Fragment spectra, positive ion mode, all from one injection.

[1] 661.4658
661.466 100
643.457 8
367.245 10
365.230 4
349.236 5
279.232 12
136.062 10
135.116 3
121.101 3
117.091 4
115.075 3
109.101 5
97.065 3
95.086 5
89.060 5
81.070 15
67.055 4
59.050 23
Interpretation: Tentative composition C37H66NaO8+. This ion alone may not settle the call. (p = 0.71). Observed at 5.6 min.
Assigned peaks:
59.050 = C3H7O+
67.055 = C5H7+
81.070 = C6H9+
95.086 = C7H11+
97.065 = C6H9O+
109.101 = C8H13+
115.075 = C6H11O2+
117.091 = C6H13O2+
121.101 = C9H13+
135.116 = C10H15+
279.232 = C18H31O2+
365.230 = C19H34NaO5+
367.245 = C19H36NaO5+
643.457 = C37H64NaO7+ loss of H2O
661.466 = precursor

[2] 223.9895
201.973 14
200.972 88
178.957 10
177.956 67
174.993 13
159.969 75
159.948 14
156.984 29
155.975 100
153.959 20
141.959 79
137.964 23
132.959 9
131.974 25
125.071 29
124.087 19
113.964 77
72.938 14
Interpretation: Likely inorganic or metal-containing ion. (p = 0.80). Observed at 5.6 min.

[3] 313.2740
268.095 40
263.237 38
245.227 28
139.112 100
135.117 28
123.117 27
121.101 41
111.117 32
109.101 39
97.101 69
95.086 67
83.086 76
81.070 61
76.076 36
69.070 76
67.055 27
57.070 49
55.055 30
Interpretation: Ion C19H37O3+, likely [M+H]+ of C19H36O3; structure open. Likely class: Fatty Acyls. (p = 0.75). Observed at 5.6 min.
Assigned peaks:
55.055 = C4H7+
57.070 = C4H9+
67.055 = C5H7+
69.070 = C5H9+
81.070 = C6H9+
83.086 = C6H11+
95.086 = C7H11+
97.101 = C7H13+
109.101 = C8H13+
111.117 = C8H15+
121.101 = C9H13+
123.117 = C9H15+
135.117 = C10H15+
139.112 = C9H15O+
245.227 = C18H29+ loss of CH8O3
263.237 = C18H31O+ loss of CH6O2

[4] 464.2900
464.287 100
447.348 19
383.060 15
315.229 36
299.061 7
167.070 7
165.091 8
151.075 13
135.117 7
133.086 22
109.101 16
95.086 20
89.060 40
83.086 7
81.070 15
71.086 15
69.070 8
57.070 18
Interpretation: Fragments with one fitting formula: 135.117 C10H15+, 109.101 C8H13+, 95.086 C7H11+, 89.060 C4H9O2+, 83.086 C6H11+, 81.070 C6H9+, 71.086 C5H11+, 69.070 C5H9+, 57.070 C4H9+. Often a marker: 89.060 (polyethylene glycol unit); isomers are possible. Formula: undetermined. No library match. Observed at 5.6 min.

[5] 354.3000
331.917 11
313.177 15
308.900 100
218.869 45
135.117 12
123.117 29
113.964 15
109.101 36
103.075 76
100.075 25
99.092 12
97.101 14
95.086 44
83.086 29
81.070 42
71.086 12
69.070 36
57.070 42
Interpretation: Tentative composition C21H40NO3+. (p = 0.57). Observed at 5.6 min.
Assigned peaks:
57.070 = C4H9+
69.070 = C5H9+
71.086 = C5H11+
81.070 = C6H9+
83.086 = C6H11+
95.086 = C7H11+
97.101 = C7H13+
100.075 = C5H10NO+
103.075 = C5H11O2+
109.101 = C8H13+
123.117 = C9H15+
135.117 = C10H15+

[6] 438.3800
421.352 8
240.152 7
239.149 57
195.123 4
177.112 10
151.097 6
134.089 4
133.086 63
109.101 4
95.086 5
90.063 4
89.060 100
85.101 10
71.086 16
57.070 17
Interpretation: Ion C23H52NO6+, likely [M+NH4]+ of C23H48O6; structure open. Likely class: Organooxygen compounds. (p = 0.88). Observed at 5.6 min.
Assigned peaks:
57.070 = C4H9+
71.086 = C5H11+
85.101 = C6H13+
95.086 = C7H11+
109.101 = C8H13+
151.097 = C6H15O4+
195.123 = C8H19O5+
239.149 = C10H23O6+
421.352 = C23H49O6+ loss of NH3
Candidates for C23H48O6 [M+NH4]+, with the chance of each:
0.13 2-[2-[2-[2-(2-tridecoxyethoxy)ethoxy]ethoxy]ethoxy]ethanol, CCCCCCCCCCCCCOCCOCCOCCOCCOCCO
0.08 CCCCCCCCCCCC(C)OCCOCCOCCOCCOCCO (in silico)
0.03 CCCCCCCC(CCCCC)OCCOCCOCCOCCOCCO
0.76 other

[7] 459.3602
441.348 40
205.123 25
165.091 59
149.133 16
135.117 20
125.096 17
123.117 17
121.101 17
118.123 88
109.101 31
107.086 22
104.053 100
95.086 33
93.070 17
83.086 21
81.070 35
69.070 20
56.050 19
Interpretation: Ion C25H51N2O3S+, likely [M+H]+ of C25H50N2O3S; structure open. Likely class: Carboxylic acids and derivatives. A better scan would help confirm this. (p = 0.77). Observed at 5.6 min.
Assigned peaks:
56.050 = C3H6N+
69.070 = C5H9+
81.070 = C6H9+
83.086 = C6H11+
93.070 = C7H9+
95.086 = C7H11+
104.053 = C4H10NS+
107.086 = C8H11+
109.101 = C8H13+
118.123 = C6H16NO+
121.101 = C9H13+
123.117 = C9H15+
125.096 = C8H13O+
135.117 = C10H15+
149.133 = C11H17+
165.091 = C10H13O2+
205.123 = C13H17O2+
441.348 = C25H49N2O2S+ loss of H2O

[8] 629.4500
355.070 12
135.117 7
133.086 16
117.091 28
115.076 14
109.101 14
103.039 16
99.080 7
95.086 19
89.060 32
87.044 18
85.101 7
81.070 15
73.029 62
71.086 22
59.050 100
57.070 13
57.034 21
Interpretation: Fragments with one fitting formula: 135.117 C10H15+, 109.101 C8H13+, 103.039 C4H7O3+, 95.086 C7H11+, 89.060 C4H9O2+, 87.044 C4H7O2+, 85.101 C6H13+, 81.070 C6H9+, 73.029 C3H5O2+, 71.086 C5H11+, 59.050 C3H7O+, 57.070 C4H9+, 57.034 C3H5O+. Often a marker: 89.060 (polyethylene glycol unit); isomers are possible. Formula: undetermined. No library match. Observed at 5.6 min.

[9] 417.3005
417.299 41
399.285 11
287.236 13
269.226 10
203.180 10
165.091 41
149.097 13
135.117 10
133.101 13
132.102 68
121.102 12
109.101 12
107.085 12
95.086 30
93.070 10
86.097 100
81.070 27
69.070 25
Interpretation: Fragments with one fitting formula: 149.097 C10H13O+, 135.117 C10H15+, 133.101 C10H13+, 121.102 C9H13+, 109.101 C8H13+, 107.085 C8H11+, 95.086 C7H11+, 93.070 C7H9+, 86.097 C5H12N+, 81.070 C6H9+, 69.070 C5H9+. Often a marker: 86.097 (leucine or isoleucine immonium); isomers are possible. Formula: undetermined. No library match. Observed at 5.6 min.

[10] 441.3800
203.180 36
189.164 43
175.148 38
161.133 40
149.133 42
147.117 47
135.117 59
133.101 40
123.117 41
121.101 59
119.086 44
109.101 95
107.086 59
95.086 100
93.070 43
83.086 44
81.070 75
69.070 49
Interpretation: Fragments with one fitting formula: 161.133 C12H17+, 149.133 C11H17+, 147.117 C11H15+, 135.117 C10H15+, 133.101 C10H13+, 123.117 C9H15+, 121.101 C9H13+, 119.086 C9H11+, 109.101 C8H13+, 107.086 C8H11+, 95.086 C7H11+, 93.070 C7H9+, 83.086 C6H11+, 81.070 C6H9+, 69.070 C5H9+. Formula candidates: C24H49N4O3+ (score 0.26, explains 100%). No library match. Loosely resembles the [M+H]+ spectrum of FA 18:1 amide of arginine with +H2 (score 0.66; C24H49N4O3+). Observed at 5.6 min.

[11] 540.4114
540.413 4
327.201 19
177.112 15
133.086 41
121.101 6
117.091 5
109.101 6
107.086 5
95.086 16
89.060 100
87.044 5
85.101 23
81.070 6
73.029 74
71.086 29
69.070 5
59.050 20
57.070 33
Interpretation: Ion C27H58NO9+, likely [M+NH4]+ of C27H54O9; structure open. (p = 0.80). Observed at 5.6 min.
Assigned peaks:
57.070 = C4H9+
59.050 = C3H7O+
69.070 = C5H9+
71.086 = C5H11+
73.029 = C3H5O2+
81.070 = C6H9+
85.101 = C6H13+
87.044 = C4H7O2+
89.060 = C4H9O2+
95.086 = C7H11+
107.086 = C8H11+
109.101 = C8H13+
117.091 = C6H13O2+
121.101 = C9H13+
133.086 = C6H13O3+
177.112 = C8H17O4+
327.201 = C14H31O8+
540.413 = precursor
Candidates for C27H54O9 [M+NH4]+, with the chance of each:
0.12 CCCCCCCCCCCCC(=O)OCCOCCOCCOCCOCCOCCOCCO (in silico)
0.88 other

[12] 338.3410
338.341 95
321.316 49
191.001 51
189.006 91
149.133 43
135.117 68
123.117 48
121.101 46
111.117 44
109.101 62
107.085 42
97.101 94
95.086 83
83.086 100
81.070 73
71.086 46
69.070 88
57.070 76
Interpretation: A weak lead: FA 22:1 amide, C22H43NO, [M+H]+. (p = 0.56). Observed at 5.6 min.
Assigned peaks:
57.070 = C4H9+
69.070 = C5H9+
71.086 = C5H11+
81.070 = C6H9+
83.086 = C6H11+
95.086 = C7H11+
97.101 = C7H13+
107.085 = C8H11+
109.101 = C8H13+
111.117 = C8H15+
121.101 = C9H13+
123.117 = C9H15+
135.117 = C10H15+
149.133 = C11H17+
321.316 = C22H41O+ loss of NH3
338.341 = precursor

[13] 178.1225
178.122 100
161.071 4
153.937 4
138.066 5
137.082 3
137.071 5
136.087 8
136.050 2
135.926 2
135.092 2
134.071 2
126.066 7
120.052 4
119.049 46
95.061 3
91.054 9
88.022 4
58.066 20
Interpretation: Ion C11H16NO+, likely [M+H]+ of C11H15NO; structure open. A better scan would help confirm this. (p = 0.90). Observed at 5.6 min.
Assigned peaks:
58.066 = C3H8N+
91.054 = C7H7+ loss of C4H9NO
119.049 = C8H7O+ loss of C3H9N
178.122 = precursor

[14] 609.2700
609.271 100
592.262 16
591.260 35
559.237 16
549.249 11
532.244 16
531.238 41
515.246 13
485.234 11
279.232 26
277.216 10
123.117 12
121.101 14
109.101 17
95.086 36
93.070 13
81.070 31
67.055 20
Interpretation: Ion C35H37N4O6+, likely [M+H]+ of C35H36N4O6; structure open. A better scan would help confirm this. (p = 0.85). Observed at 5.6 min.
Assigned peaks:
67.055 = C5H7+
81.070 = C6H9+
93.070 = C7H9+
95.086 = C7H11+
109.101 = C8H13+
121.101 = C9H13+
123.117 = C9H15+
531.238 = C33H31N4O3+ loss of C2H6O3
549.249 = C33H33N4O4+ loss of C2H4O2
559.237 = C34H31N4O4+ loss of CH6O2
591.260 = C35H35N4O5+ loss of H2O
609.271 = precursor

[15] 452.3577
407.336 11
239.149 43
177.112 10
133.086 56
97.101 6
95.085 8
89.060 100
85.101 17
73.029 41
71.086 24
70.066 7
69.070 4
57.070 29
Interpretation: Ion C23H50NO7+, likely [M+NH4]+ of C23H46O7; structure open. Likely class: Carboxylic acids and derivatives. (p = 0.85). Observed at 5.6 min.
Assigned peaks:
57.070 = C4H9+
69.070 = C5H9+
71.086 = C5H11+
73.029 = C3H5O2+
85.101 = C6H13+
89.060 = C4H9O2+
95.085 = C7H11+
97.101 = C7H13+
133.086 = C6H13O3+
177.112 = C8H17O4+
239.149 = C10H23O6+
407.336 = C22H47O6+ loss of CH3NO
Candidates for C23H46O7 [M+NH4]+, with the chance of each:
0.09 CCCCCCCCCCCCOCCOCCOCCOCCOCCOC=O (in silico)
0.07 C=CCCCCCCCCCOCCOCCOCCOCCOCCOCCO
0.84 other

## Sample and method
Source: Mus musculus
Mass spectrometer: Q Exactive
Preparation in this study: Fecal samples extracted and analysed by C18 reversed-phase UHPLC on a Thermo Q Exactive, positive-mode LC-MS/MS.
This injection: latitude and longitude as deposited: 42.06 N, 87.67 W; treatment: sleep disruption; material: feces; method: C18 RP UHPLC, Q Exactive, positive mode; medium: regular chow diet; time: day 4 of sleep disruption; strain: C57BL/6N
Study: ONR MouseStudy
